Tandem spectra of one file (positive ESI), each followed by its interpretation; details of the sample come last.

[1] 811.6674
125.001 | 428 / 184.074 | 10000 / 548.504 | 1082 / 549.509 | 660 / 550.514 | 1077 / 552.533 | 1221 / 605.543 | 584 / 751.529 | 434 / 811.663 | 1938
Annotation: Ion C47H92N2O6P+, likely [M+H]+ of C47H91N2O6P; structure open. Likely class: Sphingolipids. Confidence 0.92. tR 621 s.
Assigned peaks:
- 811.663 precursor
- 552.533 C35H70NO3+
- 548.504 C35H66NO3+
- 125.001 C2H6O4P+

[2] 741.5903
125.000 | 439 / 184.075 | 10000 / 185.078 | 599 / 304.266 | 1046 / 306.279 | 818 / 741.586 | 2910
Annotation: Tentative composition C42H82N2O6P+. This scan alone may not settle the call. Confidence 0.72. tR 636 s.
Assigned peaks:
- 741.586 precursor
- 306.279 C20H36NO+
- 304.266 C20H34NO+
- 184.075 C12H10NO+
- 125.000 C2H6O4P+

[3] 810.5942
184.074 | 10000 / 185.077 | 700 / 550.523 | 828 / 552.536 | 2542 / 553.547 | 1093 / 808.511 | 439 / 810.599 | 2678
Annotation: Tentatively the lipid PC 38:4 (C46H84NO8P, [M+H]+). Confidence 0.63. tR 650 s.
Assigned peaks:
- 810.599 precursor
- 552.536 C35H70NO3+

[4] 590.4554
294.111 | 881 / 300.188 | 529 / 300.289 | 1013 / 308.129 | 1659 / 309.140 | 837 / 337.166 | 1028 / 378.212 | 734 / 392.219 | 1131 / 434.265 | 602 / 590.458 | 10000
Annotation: Formula candidates: C32H65NO6P+ (79% of fragment height); C39H60NO3+ (72% of fragment height). tR 669 s.

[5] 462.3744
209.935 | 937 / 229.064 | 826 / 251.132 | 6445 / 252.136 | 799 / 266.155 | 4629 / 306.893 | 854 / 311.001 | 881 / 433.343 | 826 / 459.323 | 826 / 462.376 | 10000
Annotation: Formula candidates: C32H48NO+ (36% of fragment height). tR 791 s.

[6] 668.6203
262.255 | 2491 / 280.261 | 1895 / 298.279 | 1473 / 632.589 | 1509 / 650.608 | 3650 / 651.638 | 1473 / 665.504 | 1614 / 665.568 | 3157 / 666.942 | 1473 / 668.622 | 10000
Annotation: Tentatively the lipid Cer 41:1;O4 (C41H81NO5, [M+H]+). tR 814 s.

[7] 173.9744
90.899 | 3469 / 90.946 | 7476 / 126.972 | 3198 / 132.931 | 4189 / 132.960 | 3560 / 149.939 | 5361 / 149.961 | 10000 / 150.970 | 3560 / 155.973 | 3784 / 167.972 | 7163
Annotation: No confident match or formula. tR 898 s.

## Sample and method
MS platform: maXis
This injection: run type: blank
Dataset: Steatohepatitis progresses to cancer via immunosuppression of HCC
Tags: HCC, NAFLD, NASH
